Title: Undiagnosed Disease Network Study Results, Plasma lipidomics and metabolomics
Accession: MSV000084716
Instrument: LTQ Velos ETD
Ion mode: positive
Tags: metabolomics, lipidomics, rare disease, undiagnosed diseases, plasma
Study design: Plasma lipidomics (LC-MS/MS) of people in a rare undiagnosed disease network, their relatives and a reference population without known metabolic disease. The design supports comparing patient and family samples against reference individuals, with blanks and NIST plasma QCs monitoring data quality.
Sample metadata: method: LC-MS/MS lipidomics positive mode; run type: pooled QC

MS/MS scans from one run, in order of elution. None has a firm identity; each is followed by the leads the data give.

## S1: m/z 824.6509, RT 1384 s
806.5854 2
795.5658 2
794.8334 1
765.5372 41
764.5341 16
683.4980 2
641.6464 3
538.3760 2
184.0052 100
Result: Ion formula probably C48H91NO7P+. Much of the strong signal is not assigned to this ion.

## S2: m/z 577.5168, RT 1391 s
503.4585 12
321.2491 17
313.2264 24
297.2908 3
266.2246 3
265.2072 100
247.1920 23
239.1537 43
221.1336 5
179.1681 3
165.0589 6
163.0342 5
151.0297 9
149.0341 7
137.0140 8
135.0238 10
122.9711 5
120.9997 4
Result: Ion formula probably C37H69O4+. This scan alone may not settle the call. Much of the strong signal is not assigned to this ion.

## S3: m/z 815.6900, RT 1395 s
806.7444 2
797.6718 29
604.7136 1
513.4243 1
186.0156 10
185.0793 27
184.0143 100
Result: Ion formula probably C47H94N2O6P+. The selected precursor is its M+2 isotope peak.

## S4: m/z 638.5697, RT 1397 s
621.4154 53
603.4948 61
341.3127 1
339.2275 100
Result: Composition C39H76NO5+; not identified further. This scan alone may not settle the call. Much of the strong signal is not assigned to this ion.

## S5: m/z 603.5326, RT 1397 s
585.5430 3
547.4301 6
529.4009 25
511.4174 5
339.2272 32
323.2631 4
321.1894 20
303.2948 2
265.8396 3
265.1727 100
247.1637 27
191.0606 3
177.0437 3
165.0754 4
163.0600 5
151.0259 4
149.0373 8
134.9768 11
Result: Composition C39H71O4+; not identified further. This scan alone may not settle the call. Much of the strong signal is not assigned to this ion.

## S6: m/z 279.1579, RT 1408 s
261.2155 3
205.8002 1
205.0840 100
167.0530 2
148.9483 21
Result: Composition C16H23O4+; not identified further. This scan alone may not settle the call.

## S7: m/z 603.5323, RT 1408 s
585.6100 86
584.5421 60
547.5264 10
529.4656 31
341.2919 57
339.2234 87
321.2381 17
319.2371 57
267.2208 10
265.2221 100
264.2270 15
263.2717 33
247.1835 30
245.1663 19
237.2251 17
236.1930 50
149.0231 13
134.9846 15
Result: Composition C39H71O4+; not identified further. This scan alone may not settle the call. Much of the strong signal is not assigned to this ion.

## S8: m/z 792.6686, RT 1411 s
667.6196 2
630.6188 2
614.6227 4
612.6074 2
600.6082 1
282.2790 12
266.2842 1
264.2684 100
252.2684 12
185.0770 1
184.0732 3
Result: Likely the lipid HexCer 42:2;O2 (C48H91NO8, [M+H-H2O]+).
Annotated peaks: 252.2684 C17H34N+; 264.2684 C18H34N+; 282.2790 C18H36NO+; 614.6227 C42H80NO+

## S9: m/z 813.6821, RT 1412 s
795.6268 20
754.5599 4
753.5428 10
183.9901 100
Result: Ion formula probably C47H94N2O6P+. This scan alone may not settle the call. Much of the strong signal is not assigned to this ion.

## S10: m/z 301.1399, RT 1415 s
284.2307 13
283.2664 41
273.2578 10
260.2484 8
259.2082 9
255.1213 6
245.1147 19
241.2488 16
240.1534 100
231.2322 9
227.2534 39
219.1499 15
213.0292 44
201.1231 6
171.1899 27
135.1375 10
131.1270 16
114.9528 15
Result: Composition C16H22NaO4+; not identified further. Another ion of the same compound would help confirm this.

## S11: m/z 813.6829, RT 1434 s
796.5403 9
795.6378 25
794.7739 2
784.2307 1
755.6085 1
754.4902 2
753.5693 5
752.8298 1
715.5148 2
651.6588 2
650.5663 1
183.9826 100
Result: Ion formula probably C47H94N2O6P+. This scan alone may not settle the call. Much of the strong signal is not assigned to this ion.

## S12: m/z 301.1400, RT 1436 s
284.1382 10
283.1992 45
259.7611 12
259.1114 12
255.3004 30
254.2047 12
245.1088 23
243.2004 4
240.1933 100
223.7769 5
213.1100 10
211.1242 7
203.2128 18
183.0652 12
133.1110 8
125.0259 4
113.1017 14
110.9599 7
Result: Composition C16H22NaO4+; not identified further. Another ion of the same compound would help confirm this.

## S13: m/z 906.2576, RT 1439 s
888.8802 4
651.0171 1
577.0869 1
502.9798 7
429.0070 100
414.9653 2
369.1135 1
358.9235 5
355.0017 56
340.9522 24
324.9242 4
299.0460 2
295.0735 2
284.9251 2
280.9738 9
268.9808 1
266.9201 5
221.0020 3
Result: Reads as siloxane background ion. This scan alone may not settle the call.

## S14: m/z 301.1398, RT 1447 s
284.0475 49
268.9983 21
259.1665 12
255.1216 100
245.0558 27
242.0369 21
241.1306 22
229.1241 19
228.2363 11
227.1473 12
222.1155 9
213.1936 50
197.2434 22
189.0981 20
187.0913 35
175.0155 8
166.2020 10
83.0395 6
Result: Composition C16H22NaO4+; not identified further. Another ion of the same compound would help confirm this.

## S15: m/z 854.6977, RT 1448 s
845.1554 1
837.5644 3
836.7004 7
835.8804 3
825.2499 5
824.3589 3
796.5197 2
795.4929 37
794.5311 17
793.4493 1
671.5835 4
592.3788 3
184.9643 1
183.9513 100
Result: Ion formula probably C50H97NO7P+. This scan alone may not settle the call. Much of the strong signal is not assigned to this ion.

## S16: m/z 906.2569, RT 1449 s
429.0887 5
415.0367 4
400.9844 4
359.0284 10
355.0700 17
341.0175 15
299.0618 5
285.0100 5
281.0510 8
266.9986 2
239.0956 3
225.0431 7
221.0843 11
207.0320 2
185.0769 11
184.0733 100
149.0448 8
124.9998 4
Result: Reads as siloxane background ion.

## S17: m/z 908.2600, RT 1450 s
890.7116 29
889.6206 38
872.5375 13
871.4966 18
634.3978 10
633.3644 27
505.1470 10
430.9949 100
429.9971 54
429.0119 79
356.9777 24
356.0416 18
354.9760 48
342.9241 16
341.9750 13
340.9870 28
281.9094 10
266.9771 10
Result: Reads as siloxane background ion. This scan alone may not settle the call.

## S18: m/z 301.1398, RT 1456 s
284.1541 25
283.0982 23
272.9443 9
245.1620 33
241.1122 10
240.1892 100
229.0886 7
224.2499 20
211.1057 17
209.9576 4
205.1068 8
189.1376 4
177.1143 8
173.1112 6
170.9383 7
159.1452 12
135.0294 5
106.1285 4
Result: Composition C16H22NaO4+; not identified further. Another ion of the same compound would help confirm this.

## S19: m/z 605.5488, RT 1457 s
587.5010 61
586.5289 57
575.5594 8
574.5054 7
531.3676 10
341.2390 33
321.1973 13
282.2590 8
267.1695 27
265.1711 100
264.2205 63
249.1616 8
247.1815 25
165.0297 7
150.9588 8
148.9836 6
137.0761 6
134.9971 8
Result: Composition C39H73O4+; not identified further. This scan alone may not settle the call. Much of the strong signal is not assigned to this ion.

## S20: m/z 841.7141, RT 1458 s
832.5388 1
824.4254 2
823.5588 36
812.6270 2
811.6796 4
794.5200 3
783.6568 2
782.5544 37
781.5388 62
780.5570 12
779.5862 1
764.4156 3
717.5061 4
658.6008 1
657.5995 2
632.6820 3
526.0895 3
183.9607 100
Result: Ion formula probably C49H98N2O6P+. This scan alone may not settle the call. Much of the strong signal is not assigned to this ion.

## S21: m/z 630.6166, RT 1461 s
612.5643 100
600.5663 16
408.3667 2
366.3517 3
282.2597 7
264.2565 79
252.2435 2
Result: Composition C42H80NO2+; not identified further. This scan alone may not settle the call. Much of the strong signal is not assigned to this ion.

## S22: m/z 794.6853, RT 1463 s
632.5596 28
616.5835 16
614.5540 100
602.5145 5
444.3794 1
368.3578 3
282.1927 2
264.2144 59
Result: Composition C48H92NO7+; not identified further. This scan alone may not settle the call.

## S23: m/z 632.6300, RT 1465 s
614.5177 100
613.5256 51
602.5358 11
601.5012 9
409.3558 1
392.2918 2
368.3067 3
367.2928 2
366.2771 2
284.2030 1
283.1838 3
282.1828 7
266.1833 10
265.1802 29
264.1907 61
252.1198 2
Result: Composition C42H82NO2+; not identified further. This scan alone may not settle the call. Much of the strong signal is not assigned to this ion.

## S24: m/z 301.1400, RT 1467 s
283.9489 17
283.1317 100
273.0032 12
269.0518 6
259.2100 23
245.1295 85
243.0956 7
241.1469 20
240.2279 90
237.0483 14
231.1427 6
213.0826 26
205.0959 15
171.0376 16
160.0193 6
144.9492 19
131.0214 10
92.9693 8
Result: Ion formula probably C16H22NaO4+.

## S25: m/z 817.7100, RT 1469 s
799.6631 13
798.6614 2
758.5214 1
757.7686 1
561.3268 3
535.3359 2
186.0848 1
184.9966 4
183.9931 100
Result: Ion formula probably C47H98N2O6P+. This scan alone may not settle the call.
